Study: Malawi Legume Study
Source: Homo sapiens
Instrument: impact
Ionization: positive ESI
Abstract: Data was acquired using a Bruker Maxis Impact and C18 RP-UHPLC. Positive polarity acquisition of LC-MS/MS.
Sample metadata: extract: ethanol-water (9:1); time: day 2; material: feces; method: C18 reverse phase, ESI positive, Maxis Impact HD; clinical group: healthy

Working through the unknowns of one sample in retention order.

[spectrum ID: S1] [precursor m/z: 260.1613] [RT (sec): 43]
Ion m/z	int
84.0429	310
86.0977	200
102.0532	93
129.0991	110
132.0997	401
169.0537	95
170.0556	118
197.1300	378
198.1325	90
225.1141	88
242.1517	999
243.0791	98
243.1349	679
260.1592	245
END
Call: The ion is C11H22N3O4+. A better scan would help confirm this.

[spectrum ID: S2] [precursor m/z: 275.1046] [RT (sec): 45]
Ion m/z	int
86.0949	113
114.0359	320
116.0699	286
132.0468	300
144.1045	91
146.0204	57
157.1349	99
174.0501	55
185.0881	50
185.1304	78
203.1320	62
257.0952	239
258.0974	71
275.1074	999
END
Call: Best ion formula, uncertain: C11H19N2O4S+. A better scan would help confirm this.

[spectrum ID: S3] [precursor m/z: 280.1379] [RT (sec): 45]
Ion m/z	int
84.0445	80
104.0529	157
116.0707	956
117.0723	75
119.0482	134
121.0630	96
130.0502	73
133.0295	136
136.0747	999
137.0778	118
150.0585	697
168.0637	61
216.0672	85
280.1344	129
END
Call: Low-mass fragments fit 130.0502 C5H8NO3+, 116.0707 C5H10NO2+, 84.0445 C4H6NO+.

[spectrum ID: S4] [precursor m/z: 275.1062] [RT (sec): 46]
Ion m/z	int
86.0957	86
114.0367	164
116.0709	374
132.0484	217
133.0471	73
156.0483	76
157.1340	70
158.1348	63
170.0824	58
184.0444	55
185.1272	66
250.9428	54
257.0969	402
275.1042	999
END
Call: Ion C11H19N2O4S+, likely [M+H]+ of C11H18N2O4S; structure open. A better scan would help confirm this.
Peak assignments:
  275.1042: C11H19N2O4S+ (precursor)
  185.1272: C9H17N2O2+ (C2H2O2S lost)
  170.0824: C11H10N2+•
  157.1340: C8H17N2O+
  156.0483: C7H10NOS+
  132.0484: C5H10NOS+
  116.0709: C5H10NO2+
  114.0367: C5H8NS+
  86.0957: C5H12N+

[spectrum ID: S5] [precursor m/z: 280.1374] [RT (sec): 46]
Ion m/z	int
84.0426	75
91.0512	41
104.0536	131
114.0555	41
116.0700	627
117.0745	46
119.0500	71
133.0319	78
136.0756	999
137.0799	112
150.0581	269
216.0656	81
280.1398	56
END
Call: Low-mass fragments fit 116.0700 C5H10NO2+. Formula candidates: C11H22NO7+ (score 0.25, explains 39%); C15H22NO2S+ (score 0.23, explains 55%).

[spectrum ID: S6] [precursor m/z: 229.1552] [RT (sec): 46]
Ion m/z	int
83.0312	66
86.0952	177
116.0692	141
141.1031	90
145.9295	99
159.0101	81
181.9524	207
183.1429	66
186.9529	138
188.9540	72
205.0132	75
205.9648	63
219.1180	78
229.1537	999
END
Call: The ion is C11H21N2O3+. A better scan would help confirm this.

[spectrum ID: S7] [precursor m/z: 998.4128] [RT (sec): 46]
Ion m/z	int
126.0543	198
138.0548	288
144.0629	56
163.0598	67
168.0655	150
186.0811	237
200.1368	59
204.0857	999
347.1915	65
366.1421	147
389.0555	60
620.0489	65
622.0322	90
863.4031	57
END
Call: Low-mass fragments fit 168.0655 C8H10NO3+, 138.0548 C7H8NO2+.

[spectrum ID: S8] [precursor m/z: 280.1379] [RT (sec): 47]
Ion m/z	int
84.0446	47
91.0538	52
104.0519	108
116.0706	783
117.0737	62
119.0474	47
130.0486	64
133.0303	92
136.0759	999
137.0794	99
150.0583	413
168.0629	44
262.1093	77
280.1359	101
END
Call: Low-mass fragments fit 136.0759 C8H10NO+, 116.0706 C5H10NO2+, 91.0538 C7H7+. Often a marker: 136.0759 (tyrosine immonium); isomers are possible.

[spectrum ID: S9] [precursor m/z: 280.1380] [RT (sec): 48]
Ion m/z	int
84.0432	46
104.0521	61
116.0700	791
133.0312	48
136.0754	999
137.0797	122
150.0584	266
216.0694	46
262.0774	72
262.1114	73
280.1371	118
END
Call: Low-mass fragments fit 116.0700 C5H10NO2+. Formula candidates: C11H22NO7+ (score 0.43, explains 45%).

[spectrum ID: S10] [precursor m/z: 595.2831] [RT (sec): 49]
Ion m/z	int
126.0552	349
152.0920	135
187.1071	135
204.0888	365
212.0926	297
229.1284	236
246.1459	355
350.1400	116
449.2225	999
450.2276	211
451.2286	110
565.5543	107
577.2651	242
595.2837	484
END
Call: Losses from the precursor: C6H10O4 to 449.2225. Low-mass fragments fit 126.0552 C6H8NO2+.

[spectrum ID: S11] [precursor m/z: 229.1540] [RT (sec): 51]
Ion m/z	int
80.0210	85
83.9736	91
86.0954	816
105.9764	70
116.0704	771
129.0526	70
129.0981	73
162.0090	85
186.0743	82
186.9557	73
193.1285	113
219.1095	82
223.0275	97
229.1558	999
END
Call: Ion C11H21N2O3+, likely [M+H]+ of C11H20N2O3; structure open.
Structure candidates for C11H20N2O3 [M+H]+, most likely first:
  0.22 H-Ile-Pro-OH, CCC(C)C(N)C(=O)N1CCCC1C(=O)O
  0.21 Leucylproline, CC(C)CC(N)C(=O)N1CCCC1C(=O)O
  0.57 none of these
Peak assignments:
  229.1558: C11H21N2O3+ (precursor)
  116.0704: C5H10NO2+
  86.0954: C5H12N+

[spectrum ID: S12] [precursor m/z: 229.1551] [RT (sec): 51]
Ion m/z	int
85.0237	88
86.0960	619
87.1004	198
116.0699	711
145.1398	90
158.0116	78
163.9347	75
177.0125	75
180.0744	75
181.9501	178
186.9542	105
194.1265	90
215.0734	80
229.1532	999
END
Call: Ion C11H21N2O3+, likely [M+H]+ of C11H20N2O3; structure open. Class: Carboxylic acids and derivatives.
Structure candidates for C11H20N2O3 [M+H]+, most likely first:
  0.10 H-Ile-Pro-OH, CCC(C)C(N)C(=O)N1CCCC1C(=O)O
  0.07 Leucylproline, CC(C)CC(N)C(=O)N1CCCC1C(=O)O
  0.83 none of these
Peak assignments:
  229.1532: C11H21N2O3+ (precursor)
  116.0699: C5H10NO2+
  86.0960: C5H12N+

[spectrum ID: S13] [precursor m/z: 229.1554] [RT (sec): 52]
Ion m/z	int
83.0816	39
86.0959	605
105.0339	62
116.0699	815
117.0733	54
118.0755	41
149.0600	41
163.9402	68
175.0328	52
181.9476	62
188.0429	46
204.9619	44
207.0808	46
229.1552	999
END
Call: Ion C11H21N2O3+, likely [M+H]+ of C11H20N2O3; structure open. A better scan would help confirm this.
Structure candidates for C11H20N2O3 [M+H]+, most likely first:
  0.17 H-Ile-Pro-OH, CCC(C)C(N)C(=O)N1CCCC1C(=O)O
  0.13 Leucylproline, CC(C)CC(N)C(=O)N1CCCC1C(=O)O
  0.70 none of these
Peak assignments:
  229.1552: C11H21N2O3+ (precursor)
  116.0699: C5H10NO2+
  105.0339: C7H5O+
  86.0959: C5H12N+

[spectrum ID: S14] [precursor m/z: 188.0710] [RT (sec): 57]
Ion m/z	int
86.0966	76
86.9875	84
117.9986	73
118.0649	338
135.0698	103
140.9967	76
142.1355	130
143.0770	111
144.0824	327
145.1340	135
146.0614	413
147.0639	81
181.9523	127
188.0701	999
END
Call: The ion is C11H10NO2+.

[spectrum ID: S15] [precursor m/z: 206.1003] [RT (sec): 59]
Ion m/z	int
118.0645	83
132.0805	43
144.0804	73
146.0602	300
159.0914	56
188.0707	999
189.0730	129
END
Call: Low-mass fragments fit 144.0804 C10H10N+, 118.0645 C8H8N+.
